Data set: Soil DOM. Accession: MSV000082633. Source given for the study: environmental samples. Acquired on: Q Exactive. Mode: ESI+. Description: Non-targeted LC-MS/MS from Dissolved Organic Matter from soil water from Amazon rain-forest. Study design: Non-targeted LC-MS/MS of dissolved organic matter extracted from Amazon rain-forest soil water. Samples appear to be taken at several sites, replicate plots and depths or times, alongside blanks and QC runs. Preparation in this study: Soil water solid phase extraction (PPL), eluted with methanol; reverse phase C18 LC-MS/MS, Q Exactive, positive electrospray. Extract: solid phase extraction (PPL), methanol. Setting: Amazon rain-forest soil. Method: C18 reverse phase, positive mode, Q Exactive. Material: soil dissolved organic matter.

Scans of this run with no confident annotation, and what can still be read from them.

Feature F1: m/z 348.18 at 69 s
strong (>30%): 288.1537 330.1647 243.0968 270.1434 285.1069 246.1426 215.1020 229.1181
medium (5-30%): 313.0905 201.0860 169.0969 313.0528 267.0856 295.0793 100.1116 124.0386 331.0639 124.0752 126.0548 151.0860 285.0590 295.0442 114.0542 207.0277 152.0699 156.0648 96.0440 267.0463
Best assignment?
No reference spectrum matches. No confident formula. Low-mass fragments fit 169.0969 C8H13N2O2+, 126.0548 C6H8NO2+, 124.0752 C7H10NO+, 124.0386 C6H6NO2+, 100.1116 C6H14N+.

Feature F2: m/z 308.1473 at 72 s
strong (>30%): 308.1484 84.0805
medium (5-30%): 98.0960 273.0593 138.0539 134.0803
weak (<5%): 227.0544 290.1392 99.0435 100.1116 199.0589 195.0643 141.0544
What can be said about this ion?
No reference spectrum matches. No confident formula. Low-mass fragments fit 134.0803 C5H12NO3+, 98.0960 C6H12N+, 84.0805 C5H10N+.

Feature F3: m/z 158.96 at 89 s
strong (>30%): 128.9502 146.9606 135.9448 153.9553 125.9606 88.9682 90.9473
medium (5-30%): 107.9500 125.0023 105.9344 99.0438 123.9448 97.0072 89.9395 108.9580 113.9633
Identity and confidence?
Reads as inorganic or metal-containing ion.

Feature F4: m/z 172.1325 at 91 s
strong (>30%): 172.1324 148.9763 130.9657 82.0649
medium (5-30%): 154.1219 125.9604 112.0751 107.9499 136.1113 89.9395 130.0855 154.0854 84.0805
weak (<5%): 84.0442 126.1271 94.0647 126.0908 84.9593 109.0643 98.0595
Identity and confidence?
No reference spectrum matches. No confident formula. Low-mass fragments fit 154.1219 C9H16NO+, 130.0855 C6H12NO2+, 112.0751 C6H10NO+, 84.0805 C5H10N+, 82.0649 C5H8N+.

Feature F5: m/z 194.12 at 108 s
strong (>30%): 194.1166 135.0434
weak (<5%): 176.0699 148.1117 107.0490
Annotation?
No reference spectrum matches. No confident formula.

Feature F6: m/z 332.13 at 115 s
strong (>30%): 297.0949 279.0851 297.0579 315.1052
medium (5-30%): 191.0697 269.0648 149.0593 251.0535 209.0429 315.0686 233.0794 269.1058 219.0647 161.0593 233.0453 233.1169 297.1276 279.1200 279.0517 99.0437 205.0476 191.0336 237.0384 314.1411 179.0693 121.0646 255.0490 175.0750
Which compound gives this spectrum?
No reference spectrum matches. No confident formula. Low-mass fragments fit 121.0646 C8H9O+, 99.0437 C5H7O2+.

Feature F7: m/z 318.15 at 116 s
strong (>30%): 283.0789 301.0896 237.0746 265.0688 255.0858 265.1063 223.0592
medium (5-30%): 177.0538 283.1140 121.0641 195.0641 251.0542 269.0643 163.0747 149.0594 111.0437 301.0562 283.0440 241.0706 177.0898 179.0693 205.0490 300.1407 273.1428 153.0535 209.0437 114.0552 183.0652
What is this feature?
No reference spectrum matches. No confident formula. Low-mass fragments fit 121.0641 C8H9O+, 114.0552 C5H8NO2+, 111.0437 C6H7O2+.

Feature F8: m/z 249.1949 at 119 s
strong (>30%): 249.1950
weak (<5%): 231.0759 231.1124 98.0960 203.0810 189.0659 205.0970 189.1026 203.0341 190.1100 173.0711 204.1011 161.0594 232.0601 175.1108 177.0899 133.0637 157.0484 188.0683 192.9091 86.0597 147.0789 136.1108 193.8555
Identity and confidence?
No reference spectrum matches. No confident formula. Low-mass fragments fit 98.0960 C6H12N+, 86.0597 C4H8NO+.

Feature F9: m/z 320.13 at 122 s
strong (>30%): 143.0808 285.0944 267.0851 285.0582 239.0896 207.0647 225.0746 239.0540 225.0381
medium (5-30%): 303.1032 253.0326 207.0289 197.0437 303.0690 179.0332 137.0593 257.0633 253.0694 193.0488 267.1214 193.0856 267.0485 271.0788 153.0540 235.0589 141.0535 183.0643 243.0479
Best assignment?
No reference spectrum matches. No confident formula. Low-mass fragments fit 153.0540 C8H9O3+.

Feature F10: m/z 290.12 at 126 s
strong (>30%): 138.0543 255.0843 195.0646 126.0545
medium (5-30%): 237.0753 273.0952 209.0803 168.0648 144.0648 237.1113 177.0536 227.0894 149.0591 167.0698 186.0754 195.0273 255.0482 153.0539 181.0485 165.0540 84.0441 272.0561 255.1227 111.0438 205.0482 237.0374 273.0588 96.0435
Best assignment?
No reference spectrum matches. No confident formula. Low-mass fragments fit 138.0543 C7H8NO2+, 126.0545 C6H8NO2+, 111.0438 C6H7O2+, 84.0441 C4H6NO+.

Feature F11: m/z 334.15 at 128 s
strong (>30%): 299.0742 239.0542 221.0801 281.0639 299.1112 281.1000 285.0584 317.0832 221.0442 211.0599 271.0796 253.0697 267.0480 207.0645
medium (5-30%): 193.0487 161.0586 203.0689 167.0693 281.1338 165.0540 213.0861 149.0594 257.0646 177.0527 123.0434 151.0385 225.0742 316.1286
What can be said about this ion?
Reads as metal adduct ion.

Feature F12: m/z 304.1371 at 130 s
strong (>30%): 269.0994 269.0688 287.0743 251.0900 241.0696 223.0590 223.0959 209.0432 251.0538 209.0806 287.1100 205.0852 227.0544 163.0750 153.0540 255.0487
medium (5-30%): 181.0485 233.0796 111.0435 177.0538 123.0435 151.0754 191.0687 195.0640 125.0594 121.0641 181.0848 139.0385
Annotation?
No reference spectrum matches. No confident formula. Low-mass fragments fit 153.0540 C8H9O3+, 151.0754 C9H11O2+, 125.0594 C7H9O2+, 123.0435 C7H7O2+, 111.0435 C6H7O2+.

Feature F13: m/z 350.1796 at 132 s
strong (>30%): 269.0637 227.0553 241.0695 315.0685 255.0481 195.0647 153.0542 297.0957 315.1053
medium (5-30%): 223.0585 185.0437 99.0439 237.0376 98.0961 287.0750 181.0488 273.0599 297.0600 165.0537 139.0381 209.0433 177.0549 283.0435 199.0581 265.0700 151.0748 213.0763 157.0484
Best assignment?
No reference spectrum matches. No confident formula. Low-mass fragments fit 153.0542 C8H9O3+, 99.0439 C5H7O2+, 98.0961 C6H12N+.

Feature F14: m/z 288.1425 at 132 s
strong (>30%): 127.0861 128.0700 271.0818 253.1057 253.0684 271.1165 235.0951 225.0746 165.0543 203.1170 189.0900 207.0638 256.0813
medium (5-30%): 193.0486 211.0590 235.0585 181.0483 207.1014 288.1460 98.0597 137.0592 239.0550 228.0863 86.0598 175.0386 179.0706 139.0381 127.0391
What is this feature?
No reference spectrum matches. No confident formula. Low-mass fragments fit 128.0700 C6H10NO2+, 127.0861 C6H11N2O+, 127.0391 C6H7O3+, 98.0597 C5H8NO+, 86.0598 C4H8NO+.

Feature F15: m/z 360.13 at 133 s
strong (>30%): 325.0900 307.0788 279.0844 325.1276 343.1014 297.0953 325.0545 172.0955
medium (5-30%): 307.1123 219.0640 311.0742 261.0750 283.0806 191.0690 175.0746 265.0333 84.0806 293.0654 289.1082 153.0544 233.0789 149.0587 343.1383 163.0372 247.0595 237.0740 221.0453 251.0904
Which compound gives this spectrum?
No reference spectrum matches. No confident formula. Low-mass fragments fit 153.0544 C8H9O3+, 84.0806 C5H10N+.

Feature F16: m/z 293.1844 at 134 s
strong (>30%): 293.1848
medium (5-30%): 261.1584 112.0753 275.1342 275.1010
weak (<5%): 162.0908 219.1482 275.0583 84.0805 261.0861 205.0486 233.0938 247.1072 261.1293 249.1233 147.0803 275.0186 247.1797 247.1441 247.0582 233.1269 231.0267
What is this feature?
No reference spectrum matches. No confident formula. Low-mass fragments fit 112.0753 C6H10NO+, 84.0805 C5H10N+.

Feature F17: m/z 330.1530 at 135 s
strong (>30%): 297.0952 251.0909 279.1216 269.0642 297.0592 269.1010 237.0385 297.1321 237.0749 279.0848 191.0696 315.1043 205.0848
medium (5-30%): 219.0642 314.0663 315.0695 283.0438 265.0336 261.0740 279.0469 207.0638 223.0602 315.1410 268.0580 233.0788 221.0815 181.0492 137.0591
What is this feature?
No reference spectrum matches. No confident formula.

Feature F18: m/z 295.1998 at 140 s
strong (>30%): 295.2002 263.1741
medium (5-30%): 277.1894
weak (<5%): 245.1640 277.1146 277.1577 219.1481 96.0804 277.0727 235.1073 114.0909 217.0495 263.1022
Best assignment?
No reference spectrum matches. No confident formula. Low-mass fragments fit 96.0804 C6H10N+.

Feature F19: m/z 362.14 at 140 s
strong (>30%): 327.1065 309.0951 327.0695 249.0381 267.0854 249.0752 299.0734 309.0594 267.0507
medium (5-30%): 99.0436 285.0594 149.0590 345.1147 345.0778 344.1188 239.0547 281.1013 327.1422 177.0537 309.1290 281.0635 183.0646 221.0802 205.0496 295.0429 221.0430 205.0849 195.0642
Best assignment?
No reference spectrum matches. No confident formula. Low-mass fragments fit 99.0436 C5H7O2+.
